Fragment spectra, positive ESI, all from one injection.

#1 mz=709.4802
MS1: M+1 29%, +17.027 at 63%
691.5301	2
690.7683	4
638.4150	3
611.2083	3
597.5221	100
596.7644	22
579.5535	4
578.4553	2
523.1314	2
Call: Tentative composition C40H70O8P+. A better scan would help confirm this. Some main peaks are unassigned, so the spectrum may be mixed. Elutes at 47.3 min. Collision energy 35.

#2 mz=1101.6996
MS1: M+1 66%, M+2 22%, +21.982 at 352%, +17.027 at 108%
1083.5568	44
1043.4099	18
988.2480	3
970.5511	8	C54H76N5O11+ (loss of C6H17N3)
892.4513	7
891.2765	7
778.2899	2
745.3094	5	C39H45N4O11+
665.3860	100
664.7396	5
647.3868	29
632.3737	4
619.4398	2
607.3470	8
598.3527	3
504.2291	4
486.2311	9
485.2829	21
391.2578	4
372.2741	3
357.2628	4
339.2698	5
Call: [M+H]+ of C60H92N8O11; a weak lead is Aureobasidin A, CCC(C)C1NC(=O)C2CCCN2C(=O)C(Cc2ccccc2)N(C)C(=O)C(Cc2ccccc2)NC(=O)C(C(C)C)N(C)C(=O)C(C(C)CC)OC(=O)C(C(C)(C)O)N(C)C(=O)C(CC(C)C)NC(=O)C(C(C)C)N(C)C1=O or something close to it. Likely class: Peptidomimetics. Confidence 0.56. Elutes at 47.4 min. Collision energy 35.
Possible structures for C60H92N8O11 [M+H]+ (probability): Aureobasidin A, CCC(C)C1NC(=O)C2CCCN2C(=O)C(Cc2ccccc2)N(C)C(=O)C(Cc2ccccc2)NC(=O)C(C(C)C)N(C)C(=O)C(C(C)CC)OC(=O)C(C(C)(C)O)N(C)C(=O)C(CC(C)C)NC(=O)C(C(C)C)N(C)C1=O, p=56%; CCC(C)C1OC(=O)C(C(C)(C)O)N(C)C(=O)C(CC(C)C)NC(=O)C(C(C)C)N(C)C(=O)C(CC(C)C)NC(=O)C2CCCN2C(=O)C(Cc2ccccc2)N(C)C(=O)C(Cc2ccccc2)NC(=O)C(C(C)C)N(C)C1=O, p=11%; CCC(C)C1NC(=O)C2CCCN2C(=O)C(Cc2ccccc2)N(C)C(=O)C(Cc2ccccc2)NC(=O)C(C(C)C)N(C)C(=O)C(C(C)CC)OC(=O)C(C(O)CC)N(C)C(=O)C(CC(C)C)NC(=O)C(C(C)C)N(C)C1=O, p=6%; CCC(C)C1N=C(O)C2CCCN2C(=O)C(C(O)c2ccccc2)N(C)C(=O)C(Cc2ccccc2)N=C(O)C(C(C)C)N(C)C(=O)C(C(C)CC)OC(=O)C(C(C)C)N(C)C(=O)C(CC(C)C)N=C(O)C(C(C)C)N(C)C1=O, p=5%; none of these, p=22%

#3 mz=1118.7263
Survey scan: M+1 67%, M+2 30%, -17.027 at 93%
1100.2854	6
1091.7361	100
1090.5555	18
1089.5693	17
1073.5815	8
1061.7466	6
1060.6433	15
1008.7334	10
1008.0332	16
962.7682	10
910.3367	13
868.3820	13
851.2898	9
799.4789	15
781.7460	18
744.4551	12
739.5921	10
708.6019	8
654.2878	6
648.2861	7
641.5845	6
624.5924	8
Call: Tentative composition C60H96N9O11+. Another ion of the same compound would help confirm this. Some main peaks are unassigned, so the spectrum may be mixed. Elutes at 47.4 min. Collision energy 35.

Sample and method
Species named by the depositors: Brassica oleracea var. capitata
Acquired on: LTQ-FT (Thermo Fisher Scientific)
This injection: tissue: leaf; cultivar: Satsuki Jouou; organism: Brassica oleracea var. capitata
Project: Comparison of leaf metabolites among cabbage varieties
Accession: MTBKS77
